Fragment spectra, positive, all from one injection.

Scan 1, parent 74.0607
[56.050, 47] <C3H6N+ loss of H2O>;
[57.034, 17] <C3H5O+ loss of NH3>;
[57.071, 6];
[74.061, 100] <precursor>
Call: Tentative composition C3H8NO+. Confidence 0.89. Retention 3.7 min.
Structure candidates for C3H7NO [M+H]+, most likely first: 15% 2-aminoprop-2-en-1-ol, C=C(N)CO | 11% N-Methylacetamide, CNC(C)=O | 9% Propanamide, CCC(N)=O | 8% 3-aminoprop-2-en-1-ol, NC=CCO | 7% Aminoacetone, CC(=O)CN | 50% something else

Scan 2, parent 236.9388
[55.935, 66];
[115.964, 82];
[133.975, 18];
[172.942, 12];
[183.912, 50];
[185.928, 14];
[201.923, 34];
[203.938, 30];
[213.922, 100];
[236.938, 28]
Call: Likely inorganic or metal-containing ion. Confidence 0.80. Retention 3.7 min.

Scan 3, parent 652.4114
[70.066, 5];
[87.045, 20] <C4H7O2+>;
[89.060, 100] <C4H9O2+>;
[133.086, 76] <C6H13O3+>;
[177.112, 24] <C8H17O4+>;
[221.138, 5] <C10H21O5+>;
[292.320, 5];
[450.299, 4];
[477.835, 4];
[594.371, 4]
Call: [M+NH4]+ of C28H58O15, probably HO-PEG14-OH, OCCOCCOCCOCCOCCOCCOCCOCCOCCOCCOCCOCCOCCOCCO. Confidence 0.84. Retention 3.7 min.
Structure candidates for C28H58O15 [M+NH4]+, most likely first: 84% HO-PEG14-OH, OCCOCCOCCOCCOCCOCCOCCOCCOCCOCCOCCOCCOCCOCCO | 16% something else

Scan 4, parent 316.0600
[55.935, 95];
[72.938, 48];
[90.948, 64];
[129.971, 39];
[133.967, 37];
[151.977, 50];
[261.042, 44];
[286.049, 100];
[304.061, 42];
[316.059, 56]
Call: Likely inorganic or metal-containing ion. Confidence 0.80. Retention 3.7 min.

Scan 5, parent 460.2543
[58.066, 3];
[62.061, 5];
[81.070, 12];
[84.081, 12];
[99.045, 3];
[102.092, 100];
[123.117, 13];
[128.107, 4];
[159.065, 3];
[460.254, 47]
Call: Formula candidates: C22H38NO9+ (100% of fragment height). Under C22H38NO9+: peaks explained: 123.117 C9H15+, 81.070 C6H9+. Retention 3.6 min.

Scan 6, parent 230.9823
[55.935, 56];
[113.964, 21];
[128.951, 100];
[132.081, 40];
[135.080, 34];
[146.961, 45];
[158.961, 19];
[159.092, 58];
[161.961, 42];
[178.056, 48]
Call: Likely inorganic or metal-containing ion. Confidence 0.80. Retention 3.6 min.

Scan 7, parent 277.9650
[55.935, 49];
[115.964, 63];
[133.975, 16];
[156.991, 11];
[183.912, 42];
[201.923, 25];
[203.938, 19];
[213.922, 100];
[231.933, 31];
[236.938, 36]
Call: Likely inorganic or metal-containing ion. Confidence 0.80. Retention 3.6 min.

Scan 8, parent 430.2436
[81.070, 25] <C6H9+>;
[84.081, 20] <C5H10N+ tetrahydropyridinium (piperidine type)>;
[87.045, 7] <C4H7O2+>;
[99.044, 34] <C5H7O2+>;
[102.092, 19] <C5H12NO+>;
[115.039, 30] <C5H7O3+>;
[123.117, 25] <C9H15+>;
[159.065, 43] <C7H11O4+>;
[216.123, 100] <C10H18NO4+>;
[430.243, 63] <precursor>
Call: [M+H]+ of C21H35NO8, probably COC(=O)CCC(=O)OCCN1C(C)(C)CC(OC(=O)CCC(=O)OC)CC1(C)C. Likely class: Carboxylic acids and derivatives. Confidence 0.76. Retention 3.7 min.
Structure candidates for C21H35NO8 [M+H]+, most likely first: 76% COC(=O)CCC(=O)OCCN1C(C)(C)CC(OC(=O)CCC(=O)OC)CC1(C)C | 24% something else

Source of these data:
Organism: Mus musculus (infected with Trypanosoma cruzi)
MS platform: Q Exactive
Treatment: vehicle
Material: blood plasma
Method: polar C18, positive mode, Q Exactive
Extract: methanol (100%)
Latitude and longitude as deposited: 35.19 N, 97.44 W
Health: acute Chagas disease
Data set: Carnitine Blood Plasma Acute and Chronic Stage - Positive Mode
Keywords: Mice, carnitine, positive polarity, blood, serum, Polar C-18 Column
Repository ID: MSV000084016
